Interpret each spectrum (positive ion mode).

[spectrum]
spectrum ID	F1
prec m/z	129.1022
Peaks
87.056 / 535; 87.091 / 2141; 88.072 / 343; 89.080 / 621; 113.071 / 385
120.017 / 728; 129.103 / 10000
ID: Likely formula C6H12N2O ([M+H]+, ion C6H13N2O+). (p = 0.71). RT = 876 s.
Peak assignments: 87.056 = C3H7N2O+; 87.091 = C4H11N2+; 113.071 = C5H9N2O+; 129.103 = C6H13N2O+ precursor

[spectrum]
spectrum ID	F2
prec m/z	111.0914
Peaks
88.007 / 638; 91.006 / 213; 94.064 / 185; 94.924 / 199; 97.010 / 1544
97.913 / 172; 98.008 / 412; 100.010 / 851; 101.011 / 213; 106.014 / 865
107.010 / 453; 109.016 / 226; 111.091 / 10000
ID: Ion formula probably C6H11N2+. A better scan would help confirm this. RT = 876 s

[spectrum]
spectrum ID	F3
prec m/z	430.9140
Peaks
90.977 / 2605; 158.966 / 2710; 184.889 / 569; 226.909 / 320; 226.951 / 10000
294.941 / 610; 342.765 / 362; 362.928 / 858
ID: Likely inorganic or metal-containing ion. (p = 0.80). RT = 875 s

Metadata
Organism: Citrus sinensis
Mass spectrometer: maXis 4G
Preparation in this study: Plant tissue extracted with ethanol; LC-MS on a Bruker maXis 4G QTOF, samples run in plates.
Study design: Citrus trees in groves affected by huanglongbing (HLB, citrus greening) were sampled for leaves, roots and budwood, and extracted with ethanol for untargeted metabolomics. The design compares tissues and disease ratings across rootstocks, scions and groves.
Strain: Parson Brown
Hlb disease rating: 2
Genotype: rootstock: Sour Orange
Material: Leaf
Health: Survivor
Project: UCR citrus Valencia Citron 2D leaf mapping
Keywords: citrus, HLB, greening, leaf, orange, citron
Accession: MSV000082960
